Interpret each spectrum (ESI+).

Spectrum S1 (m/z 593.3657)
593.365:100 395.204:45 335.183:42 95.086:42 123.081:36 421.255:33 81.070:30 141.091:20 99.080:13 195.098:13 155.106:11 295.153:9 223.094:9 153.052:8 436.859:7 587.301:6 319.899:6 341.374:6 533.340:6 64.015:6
Small ions: 155.106 C9H15O2+, 141.091 C8H13O2+, 123.081 C8H11O+, 99.080 C6H11O+, 95.086 C7H11+, 81.070 C6H9+. Candidate ion formulas, none certain: C31H54NaO9+ (score 0.50, explains 79%). RT 8.4 min.

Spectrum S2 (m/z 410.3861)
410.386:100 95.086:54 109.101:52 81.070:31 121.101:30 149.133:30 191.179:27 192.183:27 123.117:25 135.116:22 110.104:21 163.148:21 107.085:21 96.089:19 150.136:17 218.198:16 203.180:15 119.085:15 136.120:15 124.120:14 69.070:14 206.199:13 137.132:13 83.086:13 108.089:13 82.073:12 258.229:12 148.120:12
Likely formula C30H50O ([M+H-H2O]+, ion C30H49+). The selected precursor is its M+1 isotope peak. RT 8.5 min.

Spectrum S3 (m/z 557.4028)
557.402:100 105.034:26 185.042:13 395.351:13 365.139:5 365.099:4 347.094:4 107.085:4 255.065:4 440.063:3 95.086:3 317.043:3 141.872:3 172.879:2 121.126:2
Neutral losses: C6H10O5 to 395.351. Small ions: 107.085 C8H11+, 95.086 C7H11+. Candidate ion formulas, none certain: C29H58NaO8+ (score 0.09, explains 55%). RT 8.5 min.

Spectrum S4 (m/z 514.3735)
113.060:100[C6H9O2+] 131.070:44[C6H11O3+] 125.096:42[C8H13O+] 255.159:24[C14H23O4+] 143.107:24[C8H15O2+] 71.049:15[C4H7O+] 89.023:12[C3H5O3+] 95.049:11[C6H7O+] 207.174:11[C14H23O+] 97.101:9[C7H13+] 165.164:8[C12H21+] 189.164:8[C14H21+] 109.101:6[C8H13+] 67.055:5[C5H7+] 81.070:4[C6H9+] 83.086:4[C6H11+] 95.086:4[C7H11+] 337.239:3 55.055:3 55.018:3 273.169:3 133.101:3 225.184:2
Ion formula probably C28H52NO7+. RT 8.6 min.

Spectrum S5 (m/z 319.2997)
319.300:100[precursor] 95.086:30[C7H11+] 81.070:26[C6H9+] 109.101:22[C8H13+] 69.070:20[C5H9+] 123.080:19[C8H11O+] 301.289:18[C22H37+ (H2O lost)] 83.086:17[C6H11+] 57.070:16[C4H9+] 67.055:16[C5H7+] 97.101:16[C7H13+] 121.101:14 93.070:12[C7H9+] 123.117:11[C9H15+] 107.085:10[C8H11+] 133.101:10[C10H13+] 55.055:10[C4H7+] 71.086:9[C5H11+] 119.086:9[C9H11+] 135.117:9 97.065:8[C6H9O+] 147.117:7[C11H15+] 161.133:7[C12H17+] 79.054:6[C6H7+] 85.101:6[C6H13+] 105.070:6[C8H9+] 175.149:6[C13H19+] 149.133:6[C11H17+]
Likely formula C22H40O2 ([M+H-H2O]+, ion C22H39O+). RT 8.1 min.

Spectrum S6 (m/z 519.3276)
519.329:100[precursor] 105.034:43[C7H5O+] 147.044:27[C9H7O2+] 327.122:9 69.070:9[C5H9+] 259.060:6 295.152:5[C14H24NaO5+] 137.132:5[C10H17+] 95.086:4[C7H11+] 255.065:4 81.070:4[C6H9+] 309.112:3 123.117:3[C9H15+] 121.101:3 68.997:3[C3HO2+] 135.117:3 153.052:2[C6H10NaO3+] 377.229:2[C20H34NaO5+] 389.266:2[C22H38NaO4+] 109.101:2[C8H13+] 433.236:2 195.029:2 107.085:2 189.127:2 95.049:2 229.049:2 149.132:2 199.024:1
Ion formula probably C28H48NaO7+. Another ion of the same compound would help confirm this. RT 8.6 min.

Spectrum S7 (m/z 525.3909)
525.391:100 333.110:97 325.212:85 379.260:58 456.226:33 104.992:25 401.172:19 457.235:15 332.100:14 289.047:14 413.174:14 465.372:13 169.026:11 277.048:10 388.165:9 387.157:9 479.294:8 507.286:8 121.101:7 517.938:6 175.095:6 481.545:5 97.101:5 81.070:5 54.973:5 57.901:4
The ion is C32H54NaO4+. A better scan would help confirm this. RT 8.7 min.

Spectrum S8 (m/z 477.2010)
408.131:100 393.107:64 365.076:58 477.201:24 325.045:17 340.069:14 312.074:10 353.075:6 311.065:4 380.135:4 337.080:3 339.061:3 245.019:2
Candidate ion formulas, none certain: C23H35NaO7P+ (score 0.34, explains 92%). RT 8.3 min.

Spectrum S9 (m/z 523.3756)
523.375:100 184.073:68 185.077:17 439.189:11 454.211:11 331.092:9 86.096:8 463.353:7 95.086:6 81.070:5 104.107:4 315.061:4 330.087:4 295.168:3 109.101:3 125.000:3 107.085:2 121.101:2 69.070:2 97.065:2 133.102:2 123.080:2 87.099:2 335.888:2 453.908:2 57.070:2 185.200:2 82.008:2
Small ions: 104.107 C5H14NO+, 95.086 C7H11+, 86.096 C5H12N+, 81.070 C6H9+. RT 8.3 min.

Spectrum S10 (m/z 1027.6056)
333.110:100[C19H18NaO4+] 525.297:76 456.227:46[C28H33NaO4+•] 401.172:18[C24H26NaO4+] 457.235:12[C28H34NaO4+] 277.047:11[C15H10NaO4+] 413.172:10[C25H26NaO4+] 360.133:9 317.079:8[C18H14NaO4+] 345.109:7[C20H18NaO4+] 265.047:7[C14H10NaO4+] 388.165:5 305.079:4[C17H14NaO4+] 320.102:3 292.071:2 469.235:2 455.218:2 387.158:2
Likely formula C33H42O4 ([2M+Na]+, ion C66H84NaO8+). Another ion of the same compound would help confirm this. RT 8.4 min.

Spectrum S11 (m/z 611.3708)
351.120:100[C19H20NaO5+] 333.110:51[C19H18NaO4+] 277.048:34[C15H10NaO4+] 543.310:13 542.302:13[C33H43NaO5+•] 611.365:9[precursor] 457.198:8[C27H30NaO5+] 291.063:7[C16H12NaO4+] 469.235:6[C29H34NaO4+] 401.173:6[C24H26NaO4+] 399.157:5[C24H24NaO4+] 293.079:5[C16H14NaO4+] 352.125:4 419.185:3 473.231:3 483.251:3 279.063:3 456.297:3 316.013:3 394.208:3 304.338:2 268.165:2 302.247:2 165.151:2 105.034:2 57.080:2
Likely formula C38H52O5 ([M+Na]+, ion C38H52NaO5+). Another ion of the same compound would help confirm this. RT 8.5 min.

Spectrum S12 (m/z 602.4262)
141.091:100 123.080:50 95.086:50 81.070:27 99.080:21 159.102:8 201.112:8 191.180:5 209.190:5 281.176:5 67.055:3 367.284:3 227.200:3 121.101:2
Candidate ion formulas, none certain: C32H60NO9+ (score 0.77, explains 98%). Top candidate: [M+NH4]+ of C32H56O9. If C32H60NO9+: peaks explained: 281.176 C16H25O4+, 209.190 C14H25O+, 201.112 C10H17O4+, 191.180 C14H23+, 159.102 C8H15O3+, 141.091 C8H13O2+, 123.080 C8H11O+, 99.080 C6H11O+, 95.086 C7H11+, 81.070 C6H9+. RT 8.4 min.

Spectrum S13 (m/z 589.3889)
311.128:100[C19H19O4+] 255.065:65[C15H11O4+] 105.034:42[C7H5O+] 195.029:19[C9H7O5+] 219.102:13[C13H15O3+] 447.253:12[C29H35O4+] 411.289:10[C27H39O3+] 257.081:9[C15H13O4+] 329.138:7[C19H21O5+] 355.226:6[C23H31O3+] 123.117:6[C9H15+] 69.070:6[C5H9+] 93.070:5[C7H9+] 109.101:5[C8H13+] 221.117:4[C13H17O3+] 325.143:4[C20H21O4+] 135.117:4 459.254:4 95.086:4 515.316:4 107.085:4 313.274:4 81.070:4 379.190:3 177.018:3 165.055:3 121.101:3 275.164:3
Likely formula C38H52O5 ([M+H]+, ion C38H53O5+). RT 8.5 min.

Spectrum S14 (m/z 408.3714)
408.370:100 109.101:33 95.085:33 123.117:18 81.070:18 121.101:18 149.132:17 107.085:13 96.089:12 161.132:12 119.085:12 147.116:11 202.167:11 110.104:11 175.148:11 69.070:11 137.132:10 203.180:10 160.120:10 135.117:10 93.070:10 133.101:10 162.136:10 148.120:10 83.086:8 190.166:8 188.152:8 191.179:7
The ion is C30H47+. The selected precursor is its M+1 isotope peak. RT 8.7 min.

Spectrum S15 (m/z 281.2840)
281.284:100[precursor] 203.034:36 221.045:30 71.049:30[C4H7O+] 95.086:26[C7H11+] 81.070:22[C6H9+] 57.070:19[C4H9+] 71.086:12[C5H11+] 67.055:12[C5H7+] 109.101:11[C8H13+] 107.049:11 83.086:11[C6H11+] 69.070:11[C5H9+] 97.101:9[C7H13+] 85.101:7[C6H13+] 147.044:6 55.055:5[C4H7+] 123.117:5[C9H15+] 135.044:4 105.034:3 123.080:3 85.065:2[C5H9O+] 161.023:2 79.054:2[C6H7+] 111.117:2[C8H15+] 137.133:2[C10H17+] 175.038:1 193.050:1
The ion is C19H37O+. RT 8.4 min.

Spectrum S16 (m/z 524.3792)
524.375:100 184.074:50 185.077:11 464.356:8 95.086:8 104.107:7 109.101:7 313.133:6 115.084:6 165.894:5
Small ions: 109.101 C8H13+, 104.107 C5H14NO+, 95.086 C7H11+. RT 8.4 min.

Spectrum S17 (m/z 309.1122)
281.284:100 309.112:90[precursor] 231.065:70[C13H11O4+ (C6H6 lost)] 249.076:51 95.086:28[C7H11+] 71.049:27[C4H7O+] 81.070:25[C6H9+] 57.070:22[C4H9+] 69.070:20[C5H9+] 83.086:20 135.080:18[C9H11O+] 97.101:16 71.086:15 109.101:15 67.055:14[C5H7+] 207.029:14 189.018:13 105.033:11[C7H5O+] 213.055:10[C13H9O3+ (C6H8O lost)] 189.054:9[C11H9O3+] 85.101:9 55.055:8[C4H7+] 123.117:7 291.102:7[C19H15O3+ (H2O lost)] 111.117:7 133.101:5 107.085:4[C8H11+] 147.117:4
Likely formula C19H16O4 ([M+H]+, ion C19H17O4+). A better scan would help confirm this. RT 8.4 min.

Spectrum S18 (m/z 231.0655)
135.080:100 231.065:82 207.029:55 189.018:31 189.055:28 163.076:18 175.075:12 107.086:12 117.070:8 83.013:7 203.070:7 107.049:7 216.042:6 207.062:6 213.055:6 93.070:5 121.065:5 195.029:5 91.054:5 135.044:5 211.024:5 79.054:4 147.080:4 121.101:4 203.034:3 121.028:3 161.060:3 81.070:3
The ion is C13H11O4+. RT 8.3 min.

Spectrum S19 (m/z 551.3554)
551.354:100[precursor] 309.167:63[C15H26NaO5+] 95.085:12[C7H11+] 81.070:12[C6H9+] 407.277:12[C22H40NaO5+] 141.091:11[C8H13O2+] 439.292:6 264.226:5 387.316:5 241.182:5 123.081:5[C8H11O+] 63.884:5 237.185:5[C15H25O2+] 67.054:5[C5H7+]
Likely formula C29H52O8 ([M+Na]+, ion C29H52NaO8+). A better scan would help confirm this. RT 8.1 min.

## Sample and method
Source given for the study: environmental samples
Acquired on: Q Exactive
Study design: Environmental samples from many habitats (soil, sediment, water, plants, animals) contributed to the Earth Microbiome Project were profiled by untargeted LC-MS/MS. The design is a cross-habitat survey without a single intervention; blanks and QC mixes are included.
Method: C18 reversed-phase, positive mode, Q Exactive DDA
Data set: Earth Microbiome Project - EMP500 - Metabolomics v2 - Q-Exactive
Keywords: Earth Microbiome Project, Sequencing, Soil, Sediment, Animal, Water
